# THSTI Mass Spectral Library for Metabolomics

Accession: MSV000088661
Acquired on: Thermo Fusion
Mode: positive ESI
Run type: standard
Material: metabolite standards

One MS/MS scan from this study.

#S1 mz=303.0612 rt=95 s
# Large, >10%
285.0532; 259.0731; 257.0558 [C13H9N2O4+]; 242.0450 [C13H8NO4+]; 241.0611 [C13H9N2O3+]; 239.0465; 229.0612 [C12H9N2O3+]; 214.0500 [C12H8NO3+]; 213.0660 [C12H9N2O2+]; 212.0592; 189.0672; 186.0566; 185.0724; 170.0609 [C11H8NO+]
# Small, <10%
303.0632 [C14H11N2O6+ precursor]; 268.0494; 268.0255; 267.0419; 258.0638; 256.0491; 244.2288; 240.0299; 231.0782; 214.0732; 198.0563; 197.0717 [C12H9N2O+]; 193.2247; 136.0404
Likely formula C14H10N2O6 ([M+H]+, ion C14H11N2O6+).
Structure candidates for C14H10N2O6 [M+H]+, most likely first: Olsalazine, O=C(O)c1cc(N=Nc2ccc(O)c(C(=O)O)c2)ccc1O: 0.10; not listed: 0.90
